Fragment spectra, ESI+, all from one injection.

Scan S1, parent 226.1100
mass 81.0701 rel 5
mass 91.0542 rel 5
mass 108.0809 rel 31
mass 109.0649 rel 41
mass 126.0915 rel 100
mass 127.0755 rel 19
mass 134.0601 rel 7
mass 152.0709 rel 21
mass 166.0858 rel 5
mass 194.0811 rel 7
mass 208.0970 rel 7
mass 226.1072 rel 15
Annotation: C11H16NO4+; most likely C11H15NO4 as [M+H]+. No structure assigned. Eluted at 174 s.
Assigned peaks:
81.0701 C6H9+
91.0542 C7H7+
108.0809 C7H10N+
109.0649 C7H9O+
126.0915 C7H12NO+
127.0755 C7H11O2+ (C4H5NO2 lost)
134.0601 C8H8NO+ (C3H8O3 lost)
152.0709 C8H10NO2+ (C3H6O2 lost)
166.0858 C9H12NO2+ (C2H4O2 lost)
194.0811 C10H12NO3+ (CH4O lost)
208.0970 C11H14NO3+ (H2O lost)
226.1072 C11H16NO4+ (precursor)

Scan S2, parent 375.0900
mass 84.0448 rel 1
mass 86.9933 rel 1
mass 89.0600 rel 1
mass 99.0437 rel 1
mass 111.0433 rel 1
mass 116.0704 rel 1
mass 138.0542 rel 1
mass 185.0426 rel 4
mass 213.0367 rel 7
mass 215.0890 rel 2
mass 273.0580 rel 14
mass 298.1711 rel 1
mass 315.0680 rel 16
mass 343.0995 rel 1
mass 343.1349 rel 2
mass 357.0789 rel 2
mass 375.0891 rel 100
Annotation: Neutral losses: C2H4O2 to 315.0680, C6H10O5 to 213.0367. Small ions: 116.0704 C5H10NO2+, 89.0600 C4H9O2+, 84.0448 C4H6NO+. No confident formula. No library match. Eluted at 175 s.

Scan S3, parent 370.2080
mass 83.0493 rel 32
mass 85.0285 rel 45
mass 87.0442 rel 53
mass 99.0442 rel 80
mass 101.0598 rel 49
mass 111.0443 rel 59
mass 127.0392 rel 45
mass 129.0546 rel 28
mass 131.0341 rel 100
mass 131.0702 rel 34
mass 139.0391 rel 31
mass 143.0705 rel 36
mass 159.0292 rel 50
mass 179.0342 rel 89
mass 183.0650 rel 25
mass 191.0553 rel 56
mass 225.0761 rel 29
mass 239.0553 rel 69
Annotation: Small ions: 159.0292 C6H7O5+, 143.0705 C7H11O3+, 139.0391 C7H7O3+, 131.0702 C6H11O3+, 131.0341 C5H7O4+, 129.0546 C6H9O3+, 127.0392 C6H7O3+, 111.0443 C6H7O2+, 101.0598 C5H9O2+, 99.0442 C5H7O2+, 87.0442 C4H7O2+, 85.0285 C4H5O2+, 83.0493 C5H7O+. No confident formula. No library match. Eluted at 176 s.

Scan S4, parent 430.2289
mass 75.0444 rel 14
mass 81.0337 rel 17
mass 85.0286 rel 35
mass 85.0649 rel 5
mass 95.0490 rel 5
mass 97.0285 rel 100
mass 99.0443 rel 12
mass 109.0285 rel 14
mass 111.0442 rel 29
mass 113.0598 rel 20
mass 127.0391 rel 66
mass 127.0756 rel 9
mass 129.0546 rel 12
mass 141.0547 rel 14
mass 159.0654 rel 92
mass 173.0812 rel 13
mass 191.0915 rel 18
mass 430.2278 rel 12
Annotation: Tentative composition C17H36NO11+. Eluted at 196 s.
Assigned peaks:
75.0444 C3H7O2+
81.0337 C5H5O+
85.0286 C4H5O2+
85.0649 C5H9O+
95.0490 C6H7O+
97.0285 C5H5O2+
99.0443 C5H7O2+
109.0285 C6H5O2+
111.0442 C6H7O2+
113.0598 C6H9O2+
127.0391 C6H7O3+
127.0756 C7H11O2+
129.0546 C6H9O3+
141.0547 C7H9O3+
159.0654 C7H11O4+
173.0812 C8H13O4+
191.0915 C8H15O5+
430.2278 C17H36NO11+ (precursor)

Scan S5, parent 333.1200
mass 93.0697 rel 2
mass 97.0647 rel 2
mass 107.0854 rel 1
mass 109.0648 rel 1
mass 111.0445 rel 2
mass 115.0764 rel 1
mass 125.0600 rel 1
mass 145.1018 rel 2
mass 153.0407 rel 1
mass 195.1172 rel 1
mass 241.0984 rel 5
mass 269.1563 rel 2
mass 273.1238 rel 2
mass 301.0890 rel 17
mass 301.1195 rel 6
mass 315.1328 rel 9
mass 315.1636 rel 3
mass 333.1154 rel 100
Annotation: Small ions: 145.1018 C11H13+, 125.0600 C7H9O2+, 111.0445 C6H7O2+, 109.0648 C7H9O+, 107.0854 C8H11+, 97.0647 C6H9O+, 93.0697 C7H9+. No confident formula. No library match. Eluted at 196 s.

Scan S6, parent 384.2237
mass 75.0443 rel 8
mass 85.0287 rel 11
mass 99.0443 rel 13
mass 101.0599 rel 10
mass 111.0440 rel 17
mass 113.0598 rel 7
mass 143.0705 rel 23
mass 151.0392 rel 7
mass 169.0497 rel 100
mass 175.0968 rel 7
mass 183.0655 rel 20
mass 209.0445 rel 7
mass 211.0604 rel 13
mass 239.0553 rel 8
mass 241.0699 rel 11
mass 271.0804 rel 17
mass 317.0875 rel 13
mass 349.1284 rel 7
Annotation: Tentative composition C16H34NO9+. Eluted at 199 s.
Assigned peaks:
75.0443 C3H7O2+
85.0287 C4H5O2+
99.0443 C5H7O2+
101.0599 C5H9O2+
111.0440 C6H7O2+
113.0598 C6H9O2+
143.0705 C7H11O3+
151.0392 C8H7O3+
169.0497 C8H9O4+
175.0968 C8H15O4+
183.0655 C9H11O4+
209.0445 C10H9O5+
211.0604 C10H11O5+

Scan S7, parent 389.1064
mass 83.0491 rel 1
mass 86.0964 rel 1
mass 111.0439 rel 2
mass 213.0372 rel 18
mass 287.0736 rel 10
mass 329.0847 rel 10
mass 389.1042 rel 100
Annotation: C14H22NaO11+; most likely C14H22O11 as [M+Na]+. No structure assigned. This ion alone may not settle the call. Eluted at 203 s.
Assigned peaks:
83.0491 C5H7O+
111.0439 C6H7O2+
213.0372 C7H10NaO6+
287.0736 C10H16NaO8+
329.0847 C12H18NaO9+ (C2H4O2 lost)
389.1042 C14H22NaO11+ (precursor)

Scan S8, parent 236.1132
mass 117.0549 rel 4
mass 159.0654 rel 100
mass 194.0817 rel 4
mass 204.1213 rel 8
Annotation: [M+NH4]+ of C9H14O6, probably triacetin, CC(=O)OCC(COC(C)=O)OC(C)=O. Eluted at 210 s.
Candidates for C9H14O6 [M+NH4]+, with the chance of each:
triacetin, CC(=O)OCC(COC(C)=O)OC(C)=O 0.80
1,1-diacetyloxypropan-2-yl acetate, CC(=O)OC(C)C(OC(C)=O)OC(C)=O 0.04
not listed 0.16
Assigned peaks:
117.0549 C5H9O3+
159.0654 C7H11O4+ (C2H7NO2 lost)

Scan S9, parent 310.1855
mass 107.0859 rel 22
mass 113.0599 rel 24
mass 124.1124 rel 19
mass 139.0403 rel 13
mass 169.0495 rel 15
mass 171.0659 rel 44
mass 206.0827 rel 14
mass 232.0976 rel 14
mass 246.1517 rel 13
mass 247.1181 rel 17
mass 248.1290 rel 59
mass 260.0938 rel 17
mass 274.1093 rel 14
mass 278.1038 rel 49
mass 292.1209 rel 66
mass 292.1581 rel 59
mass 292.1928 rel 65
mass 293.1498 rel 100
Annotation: Small ions: 124.1124 C8H14N+, 113.0599 C6H9O2+, 107.0859 C8H11+. No confident formula. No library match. Eluted at 214 s.

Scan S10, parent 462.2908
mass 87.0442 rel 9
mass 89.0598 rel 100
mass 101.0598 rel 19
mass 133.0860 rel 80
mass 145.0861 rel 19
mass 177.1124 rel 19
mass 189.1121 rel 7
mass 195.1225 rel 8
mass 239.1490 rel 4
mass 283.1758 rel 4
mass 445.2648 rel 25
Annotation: Tentatively OCCOCCOCCOCCOCCOCCOCCOCCOCCOCO or a related isomer (C19H40O11, [M+NH4]+). Eluted at 214 s.
Candidates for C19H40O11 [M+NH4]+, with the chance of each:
OCCOCCOCCOCCOCCOCCOCCOCCOCC(O)CO (in silico) 0.08
OCCOCCOCCOCCOCCOCCOCCOCCOCCOCO 0.03
not listed 0.89
Assigned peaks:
87.0442 C4H7O2+
89.0598 C4H9O2+
101.0598 C5H9O2+
133.0860 C6H13O3+
145.0861 C7H13O3+
177.1124 C8H17O4+
189.1121 C9H17O4+
195.1225 C8H19O5+
239.1490 C10H23O6+
283.1758 C12H27O7+
445.2648 C19H41O11+ (NH3 lost)

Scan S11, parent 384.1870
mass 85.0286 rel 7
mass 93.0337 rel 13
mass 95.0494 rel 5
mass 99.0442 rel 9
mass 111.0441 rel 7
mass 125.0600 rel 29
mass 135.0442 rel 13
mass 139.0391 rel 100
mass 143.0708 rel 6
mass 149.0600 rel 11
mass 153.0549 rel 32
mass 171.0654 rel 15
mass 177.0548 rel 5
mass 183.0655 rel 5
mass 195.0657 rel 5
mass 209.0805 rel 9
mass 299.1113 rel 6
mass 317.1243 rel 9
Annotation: Small ions: 153.0549 C8H9O3+, 143.0708 C7H11O3+, 139.0391 C7H7O3+, 125.0600 C7H9O2+, 111.0441 C6H7O2+, 99.0442 C5H7O2+, 93.0337 C6H5O+, 85.0286 C4H5O2+. No confident formula. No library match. Eluted at 217 s.

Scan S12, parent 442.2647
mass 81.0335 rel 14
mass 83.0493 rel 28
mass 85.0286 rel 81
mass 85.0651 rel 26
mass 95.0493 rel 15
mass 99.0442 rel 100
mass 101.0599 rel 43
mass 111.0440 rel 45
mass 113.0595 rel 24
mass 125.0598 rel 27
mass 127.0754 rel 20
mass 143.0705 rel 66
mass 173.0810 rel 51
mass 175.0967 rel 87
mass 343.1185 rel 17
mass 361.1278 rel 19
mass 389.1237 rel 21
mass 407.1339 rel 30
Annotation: Tentative composition C19H40NO10+. Eluted at 223 s.
Assigned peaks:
81.0335 C5H5O+
83.0493 C5H7O+
85.0286 C4H5O2+
85.0651 C5H9O+
95.0493 C6H7O+
99.0442 C5H7O2+
101.0599 C5H9O2+
111.0440 C6H7O2+
113.0595 C6H9O2+
125.0598 C7H9O2+
127.0754 C7H11O2+
143.0705 C7H11O3+
173.0810 C8H13O4+
175.0967 C8H15O4+

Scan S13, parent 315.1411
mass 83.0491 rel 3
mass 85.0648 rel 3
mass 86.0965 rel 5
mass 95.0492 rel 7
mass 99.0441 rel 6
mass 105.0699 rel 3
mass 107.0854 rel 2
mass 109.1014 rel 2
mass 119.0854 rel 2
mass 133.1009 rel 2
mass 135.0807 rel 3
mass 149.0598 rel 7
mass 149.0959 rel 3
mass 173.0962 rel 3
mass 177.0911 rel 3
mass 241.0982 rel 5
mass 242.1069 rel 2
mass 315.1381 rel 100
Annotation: Small ions: 135.0807 C9H11O+, 133.1009 C10H13+, 119.0854 C9H11+, 109.1014 C8H13+, 107.0854 C8H11+, 105.0699 C8H9+, 99.0441 C5H7O2+, 95.0492 C6H7O+, 86.0965 C5H12N+, 85.0648 C5H9O+, 83.0491 C5H7O+. Possible markers: 86.0965 (leucine or isoleucine immonium). No confident formula. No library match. Eluted at 224 s.

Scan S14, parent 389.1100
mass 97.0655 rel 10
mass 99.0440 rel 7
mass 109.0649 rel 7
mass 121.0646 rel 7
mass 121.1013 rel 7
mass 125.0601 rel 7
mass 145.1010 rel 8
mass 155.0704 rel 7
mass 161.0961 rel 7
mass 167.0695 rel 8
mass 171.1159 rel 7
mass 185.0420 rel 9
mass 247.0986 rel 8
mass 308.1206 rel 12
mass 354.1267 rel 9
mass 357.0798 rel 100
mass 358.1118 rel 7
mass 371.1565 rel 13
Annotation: Small ions: 155.0704 C8H11O3+, 145.1010 C11H13+, 125.0601 C7H9O2+, 121.1013 C9H13+, 109.0649 C7H9O+, 99.0440 C5H7O2+, 97.0655 C6H9O+. No confident formula. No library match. Eluted at 228 s.

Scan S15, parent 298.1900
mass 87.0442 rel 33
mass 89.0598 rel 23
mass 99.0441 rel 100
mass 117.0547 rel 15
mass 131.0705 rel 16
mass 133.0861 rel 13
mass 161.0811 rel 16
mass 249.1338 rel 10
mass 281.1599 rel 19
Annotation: Small ions: 133.0861 C6H13O3+, 89.0598 C4H9O2+, 87.0442 C4H7O2+. Possible markers: 89.0598 (polyethylene glycol unit). No confident formula. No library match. Eluted at 229 s.

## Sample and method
Organism listed for the study: Coral reef
Setting: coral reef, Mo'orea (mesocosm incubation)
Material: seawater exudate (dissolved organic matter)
Study: IIN - Coral Reef Metabolites Moorea
Repository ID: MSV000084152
